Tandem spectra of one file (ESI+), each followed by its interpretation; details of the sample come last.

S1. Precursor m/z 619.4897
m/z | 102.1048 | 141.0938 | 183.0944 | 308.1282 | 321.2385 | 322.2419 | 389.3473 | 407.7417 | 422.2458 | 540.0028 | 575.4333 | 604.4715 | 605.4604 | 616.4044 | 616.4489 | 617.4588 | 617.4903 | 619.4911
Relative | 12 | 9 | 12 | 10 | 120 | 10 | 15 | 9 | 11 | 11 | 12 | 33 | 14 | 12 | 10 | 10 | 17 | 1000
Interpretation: Tentative composition C36H68NaO6+. Another ion of the same compound would help confirm this. Estimated probability 0.79. RT = 698 s.
Assigned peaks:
- 321.2385: C18H34NaO3+
- 619.4911: C36H68NaO6+ precursor

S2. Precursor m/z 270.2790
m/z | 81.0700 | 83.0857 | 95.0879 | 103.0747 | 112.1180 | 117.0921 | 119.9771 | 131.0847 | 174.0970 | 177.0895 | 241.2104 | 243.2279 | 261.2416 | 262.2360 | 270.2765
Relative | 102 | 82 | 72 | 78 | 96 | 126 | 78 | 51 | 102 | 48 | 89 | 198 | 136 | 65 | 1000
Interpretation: Low-mass fragments fit 83.0857 C6H11+. RT = 699 s

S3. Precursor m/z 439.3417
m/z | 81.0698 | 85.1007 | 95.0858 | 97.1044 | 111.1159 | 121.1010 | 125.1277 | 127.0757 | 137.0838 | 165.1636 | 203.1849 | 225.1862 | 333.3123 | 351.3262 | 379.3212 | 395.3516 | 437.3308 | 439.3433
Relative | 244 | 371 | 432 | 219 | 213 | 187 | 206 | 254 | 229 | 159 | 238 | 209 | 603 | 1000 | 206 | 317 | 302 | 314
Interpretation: Tentative composition C26H47O5+. RT = 700 s

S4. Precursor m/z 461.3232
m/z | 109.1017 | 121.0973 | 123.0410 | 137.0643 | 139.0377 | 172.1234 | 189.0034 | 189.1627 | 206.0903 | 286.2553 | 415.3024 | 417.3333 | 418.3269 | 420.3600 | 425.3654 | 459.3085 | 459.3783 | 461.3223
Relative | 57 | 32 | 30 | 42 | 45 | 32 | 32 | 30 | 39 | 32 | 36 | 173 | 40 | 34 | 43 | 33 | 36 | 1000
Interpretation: Tentative composition C26H46NaO5+. Another ion of the same compound would help confirm this. RT = 701 s

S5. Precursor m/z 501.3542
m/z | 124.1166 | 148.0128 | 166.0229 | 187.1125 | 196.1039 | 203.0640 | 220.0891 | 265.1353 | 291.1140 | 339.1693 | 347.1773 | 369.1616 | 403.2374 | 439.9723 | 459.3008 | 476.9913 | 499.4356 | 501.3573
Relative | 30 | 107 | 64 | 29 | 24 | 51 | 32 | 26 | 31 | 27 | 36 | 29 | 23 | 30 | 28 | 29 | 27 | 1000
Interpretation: Ion formula C29H50NaO5+; adduct and structure open. Another ion of the same compound would help confirm this. RT = 709 s

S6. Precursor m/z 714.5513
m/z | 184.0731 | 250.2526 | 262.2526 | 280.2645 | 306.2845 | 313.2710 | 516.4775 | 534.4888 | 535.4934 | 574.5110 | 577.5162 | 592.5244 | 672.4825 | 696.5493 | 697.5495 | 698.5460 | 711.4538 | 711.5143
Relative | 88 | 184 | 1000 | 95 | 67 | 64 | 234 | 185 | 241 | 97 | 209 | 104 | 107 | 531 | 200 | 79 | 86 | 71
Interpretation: Tentatively the lipid HexCer 34:2;O3 (C40H75NO9, [M+H]+). Estimated probability 0.56. RT = 713 s.
Assigned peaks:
- 250.2526: C17H32N+
- 262.2526: C18H32N+
- 516.4775: C34H62NO2+
- 534.4888: C34H64NO3+
- 697.5495: C40H75NO8+•

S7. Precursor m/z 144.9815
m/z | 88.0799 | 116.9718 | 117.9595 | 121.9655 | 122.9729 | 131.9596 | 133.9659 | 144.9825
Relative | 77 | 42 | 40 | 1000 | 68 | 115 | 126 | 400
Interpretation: Likely inorganic or metal-containing ion. Estimated probability 0.80. RT = 716 s

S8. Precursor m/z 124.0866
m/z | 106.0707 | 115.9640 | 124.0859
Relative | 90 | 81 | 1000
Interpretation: Ion formula C6H10N3+; adduct and structure open. A better scan would help confirm this. RT = 719 s

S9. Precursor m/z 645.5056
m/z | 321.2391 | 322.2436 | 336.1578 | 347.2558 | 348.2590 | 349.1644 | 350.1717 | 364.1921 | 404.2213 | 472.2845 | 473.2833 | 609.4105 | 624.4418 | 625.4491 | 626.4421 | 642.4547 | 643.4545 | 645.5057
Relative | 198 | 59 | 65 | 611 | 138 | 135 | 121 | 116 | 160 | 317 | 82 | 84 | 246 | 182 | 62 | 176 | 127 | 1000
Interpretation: Tentative composition C38H70NaO6+. RT = 722 s

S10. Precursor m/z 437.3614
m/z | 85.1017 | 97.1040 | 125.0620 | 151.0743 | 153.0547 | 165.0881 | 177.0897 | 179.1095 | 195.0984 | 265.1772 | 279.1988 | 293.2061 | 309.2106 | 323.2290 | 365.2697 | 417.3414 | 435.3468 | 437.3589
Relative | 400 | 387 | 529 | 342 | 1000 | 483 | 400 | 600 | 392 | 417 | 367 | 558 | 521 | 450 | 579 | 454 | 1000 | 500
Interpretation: Low-mass fragments fit 153.0547 C8H9O3+, 85.1017 C6H13+. RT = 722 s

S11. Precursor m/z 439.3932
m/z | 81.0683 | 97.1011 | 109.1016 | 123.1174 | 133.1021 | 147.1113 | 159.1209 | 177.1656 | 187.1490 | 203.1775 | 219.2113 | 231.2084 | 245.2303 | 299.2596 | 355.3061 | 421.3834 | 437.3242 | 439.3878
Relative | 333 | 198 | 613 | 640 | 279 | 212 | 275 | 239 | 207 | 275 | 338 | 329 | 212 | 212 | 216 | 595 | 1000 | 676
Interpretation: Precursor loses H2O to 421.3834. Low-mass fragments fit 109.1016 C8H13+, 97.1011 C7H13+. RT = 737 s

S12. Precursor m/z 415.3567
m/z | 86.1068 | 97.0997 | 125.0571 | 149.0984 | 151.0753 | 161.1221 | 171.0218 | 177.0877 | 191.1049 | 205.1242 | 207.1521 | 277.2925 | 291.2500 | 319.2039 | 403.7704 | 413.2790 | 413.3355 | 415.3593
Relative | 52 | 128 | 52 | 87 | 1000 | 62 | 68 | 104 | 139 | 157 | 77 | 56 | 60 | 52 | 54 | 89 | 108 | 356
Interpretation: C28H47O2+; most likely C28H46O2 as [M+H]+. No structure assigned. Class: Prenol lipids. Estimated probability 0.72. RT = 741 s.
Chance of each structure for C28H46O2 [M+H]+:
- CC(C)=CCCC(C)CCCC(C)CCCC1(C)CCc2cc(O)c(C)c(C)c2O1: 0.14
- CC(=CCCC(C)CCCC1(C)CCc2cc(O)c(C)c(C)c2O1)CCCC(C)C: 0.13
- CC(=CCCC1(C)CCc2cc(O)c(C)c(C)c2O1)CCCC(C)CCCC(C)C: 0.11
- CC(=CCCC(C)CCCC1(C)CCc2c(C)c(O)cc(C)c2O1)CCCC(C)C: 0.09
- CC(=CCCC1(C)CCc2c(C)c(O)cc(C)c2O1)CCCC(C)CCCC(C)C: 0.09
- not listed: 0.44
Assigned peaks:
- 151.0753: C9H11O2+
- 415.3593: C28H47O2+ precursor

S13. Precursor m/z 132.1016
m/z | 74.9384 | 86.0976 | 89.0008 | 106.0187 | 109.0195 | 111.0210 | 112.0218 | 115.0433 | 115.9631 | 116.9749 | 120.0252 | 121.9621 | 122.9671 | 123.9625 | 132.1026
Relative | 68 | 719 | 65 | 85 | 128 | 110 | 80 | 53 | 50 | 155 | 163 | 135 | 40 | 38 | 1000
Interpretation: Tentative composition C6H14NO2+. RT = 743 s

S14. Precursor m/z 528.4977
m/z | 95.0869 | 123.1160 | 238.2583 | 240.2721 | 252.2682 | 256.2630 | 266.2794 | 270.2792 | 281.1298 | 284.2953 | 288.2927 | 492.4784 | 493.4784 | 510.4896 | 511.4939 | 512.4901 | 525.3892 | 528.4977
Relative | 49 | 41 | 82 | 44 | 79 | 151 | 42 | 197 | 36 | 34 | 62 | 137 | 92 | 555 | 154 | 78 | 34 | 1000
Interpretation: Ion formula C32H66NO4+; adduct and structure open. RT = 744 s

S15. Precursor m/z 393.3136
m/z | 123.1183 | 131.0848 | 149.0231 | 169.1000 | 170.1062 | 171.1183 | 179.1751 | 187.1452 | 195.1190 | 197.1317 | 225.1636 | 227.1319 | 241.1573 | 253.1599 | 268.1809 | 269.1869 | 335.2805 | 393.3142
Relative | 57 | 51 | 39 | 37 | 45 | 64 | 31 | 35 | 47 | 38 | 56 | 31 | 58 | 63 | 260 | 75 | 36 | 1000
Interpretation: Tentative composition C28H41O+. A better scan would help confirm this. RT = 747 s

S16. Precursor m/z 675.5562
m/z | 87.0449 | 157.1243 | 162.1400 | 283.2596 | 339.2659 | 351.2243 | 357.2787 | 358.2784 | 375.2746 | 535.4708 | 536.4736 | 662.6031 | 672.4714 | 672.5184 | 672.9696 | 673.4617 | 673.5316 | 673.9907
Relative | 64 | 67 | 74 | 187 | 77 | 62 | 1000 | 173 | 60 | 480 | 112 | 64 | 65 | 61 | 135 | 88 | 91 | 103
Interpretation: Tentative composition C42H75O6+. Estimated probability 0.87. RT = 751 s.
Assigned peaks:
- 87.0449: C4H7O2+
- 357.2787: C24H37O2+
- 375.2746: C20H39O6+
- 535.4708: C34H63O4+

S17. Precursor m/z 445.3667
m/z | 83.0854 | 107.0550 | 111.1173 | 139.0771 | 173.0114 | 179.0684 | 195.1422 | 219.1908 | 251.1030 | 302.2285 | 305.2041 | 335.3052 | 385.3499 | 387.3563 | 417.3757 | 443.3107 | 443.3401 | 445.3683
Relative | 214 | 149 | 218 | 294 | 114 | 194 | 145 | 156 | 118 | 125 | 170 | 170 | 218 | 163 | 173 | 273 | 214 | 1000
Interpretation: Tentative composition C29H49O3+. A better scan would help confirm this. Much of the strong signal is not assigned to this ion. RT = 752 s

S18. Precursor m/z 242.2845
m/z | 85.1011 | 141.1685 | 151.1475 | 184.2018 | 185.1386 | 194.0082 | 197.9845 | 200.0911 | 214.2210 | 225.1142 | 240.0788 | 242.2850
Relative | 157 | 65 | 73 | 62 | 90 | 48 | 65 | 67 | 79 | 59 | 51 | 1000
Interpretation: Tentative composition C16H36N+. RT = 753 s

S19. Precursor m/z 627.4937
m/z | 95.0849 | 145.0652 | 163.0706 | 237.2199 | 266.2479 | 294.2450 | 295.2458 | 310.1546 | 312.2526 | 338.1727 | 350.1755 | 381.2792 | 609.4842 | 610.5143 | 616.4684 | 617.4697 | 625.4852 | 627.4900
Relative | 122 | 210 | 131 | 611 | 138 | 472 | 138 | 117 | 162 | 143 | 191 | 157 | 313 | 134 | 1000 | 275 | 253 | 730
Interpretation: Precursor loses H2O to 609.4842. Low-mass fragments fit 95.0849 C7H11+. RT = 760 s

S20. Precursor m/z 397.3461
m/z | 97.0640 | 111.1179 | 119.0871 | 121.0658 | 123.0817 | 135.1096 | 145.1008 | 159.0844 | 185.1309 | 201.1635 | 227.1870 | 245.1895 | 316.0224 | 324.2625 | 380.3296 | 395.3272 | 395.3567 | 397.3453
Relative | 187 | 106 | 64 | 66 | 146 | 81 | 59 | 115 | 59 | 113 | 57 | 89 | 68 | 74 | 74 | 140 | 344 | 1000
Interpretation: Tentative composition C28H45O+. A better scan would help confirm this. RT = 761 s

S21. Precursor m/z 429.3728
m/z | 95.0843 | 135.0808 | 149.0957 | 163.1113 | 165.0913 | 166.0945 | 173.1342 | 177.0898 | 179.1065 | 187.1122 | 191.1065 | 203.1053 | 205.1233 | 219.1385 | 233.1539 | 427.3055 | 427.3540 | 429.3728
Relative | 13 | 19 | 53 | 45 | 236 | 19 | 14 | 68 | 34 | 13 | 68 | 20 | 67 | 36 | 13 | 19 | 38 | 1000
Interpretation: C29H49O2+; most likely C29H48O2 as [M+H]+. No structure assigned. Class: Prenol lipids. Estimated probability 0.71. RT = 765 s.
Chance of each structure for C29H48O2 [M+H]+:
- C=C(C)CCCC(C)CCCC(C)CCCC1(C)CCc2c(C)c(O)c(C)c(C)c2O1: 0.30
- C=C(C)C(CCC(C)CCCC(C)C)CCC1(C)CCc2c(C)c(O)c(C)c(C)c2O1: 0.03
- not listed: 0.67
Assigned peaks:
- 135.0808: C9H11O+
- 149.0957: C10H13O+
- 163.1113: C11H15O+
- 165.0913: C10H13O2+
- 179.1065: C11H15O2+
- 187.1122: C13H15O+
- 191.1065: C12H15O2+
- 219.1385: C14H19O2+
- 233.1539: C15H21O2+
- 429.3728: C29H49O2+ precursor

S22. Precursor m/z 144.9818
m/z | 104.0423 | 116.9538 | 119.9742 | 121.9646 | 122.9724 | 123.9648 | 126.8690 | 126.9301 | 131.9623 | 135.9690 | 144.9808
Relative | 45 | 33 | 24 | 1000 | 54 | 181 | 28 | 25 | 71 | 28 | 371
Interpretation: Likely inorganic or metal-containing ion. Estimated probability 0.80. RT = 768 s

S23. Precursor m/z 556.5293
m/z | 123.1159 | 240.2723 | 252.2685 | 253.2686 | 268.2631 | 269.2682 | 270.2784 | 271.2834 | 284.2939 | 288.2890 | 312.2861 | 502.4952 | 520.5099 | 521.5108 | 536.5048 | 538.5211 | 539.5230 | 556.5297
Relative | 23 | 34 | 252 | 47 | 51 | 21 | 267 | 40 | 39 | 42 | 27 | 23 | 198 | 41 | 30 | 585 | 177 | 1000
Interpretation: Ion formula C34H70NO4+; adduct and structure open. RT = 780 s

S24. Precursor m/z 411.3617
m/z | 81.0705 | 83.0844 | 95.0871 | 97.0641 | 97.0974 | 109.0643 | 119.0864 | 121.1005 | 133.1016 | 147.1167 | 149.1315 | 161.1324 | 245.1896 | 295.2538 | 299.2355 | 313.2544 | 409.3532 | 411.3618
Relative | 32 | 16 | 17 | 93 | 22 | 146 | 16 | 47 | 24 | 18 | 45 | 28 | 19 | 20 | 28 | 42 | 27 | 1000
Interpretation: Tentative composition C29H47O+. Estimated probability 0.89. RT = 785 s.
Chance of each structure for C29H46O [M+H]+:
- Stigmasta-4,22-dien-3-one, CCC(C=CC(C)C1CCC2C3CCC4=CC(=O)CCC4(C)C3CCC12C)C(C)C: 0.10
- C=C(CCC(C)C1CCC2C3CCC4=CC(=O)CCC4(C)C3CCC12C)C(C)(C)C: 0.08
- CCC(=CCC(C)C)C(C)C1CCC2C3CCC4=CC(=O)CCC4(C)C3CCC12C: 0.08
- C=C(C)C(C)(C)CCC(C)C1CCC2C3CCC4=CC(=O)CCC4(C)C3CCC12C: 0.06
- not listed: 0.68
Assigned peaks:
- 81.0705: C6H9+
- 97.0641: C6H9O+
- 109.0643: C7H9O+
- 119.0864: C9H11+
- 121.1005: C9H13+
- 133.1016: C10H13+
- 147.1167: C11H15+
- 149.1315: C11H17+
- 161.1324: C12H17+
- 245.1896: C17H25O+
- 299.2355: C21H31O+
- 411.3618: C29H47O+ precursor

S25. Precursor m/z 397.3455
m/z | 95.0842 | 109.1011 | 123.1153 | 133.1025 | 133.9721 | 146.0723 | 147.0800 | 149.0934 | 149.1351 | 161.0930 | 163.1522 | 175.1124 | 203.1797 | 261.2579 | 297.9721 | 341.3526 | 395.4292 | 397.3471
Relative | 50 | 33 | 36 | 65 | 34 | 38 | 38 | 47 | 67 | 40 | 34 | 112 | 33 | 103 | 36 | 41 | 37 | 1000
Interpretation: Tentative composition C28H45O+. RT = 785 s

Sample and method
Organism or sample type: Mus musculus
Acquired on: Bruker impact HD (Q-TOF)
Study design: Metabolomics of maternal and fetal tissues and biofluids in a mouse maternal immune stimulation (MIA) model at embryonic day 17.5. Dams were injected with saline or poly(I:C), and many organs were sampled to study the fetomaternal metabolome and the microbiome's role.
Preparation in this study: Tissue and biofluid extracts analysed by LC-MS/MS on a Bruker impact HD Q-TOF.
Time: embryonic day 17.5
Data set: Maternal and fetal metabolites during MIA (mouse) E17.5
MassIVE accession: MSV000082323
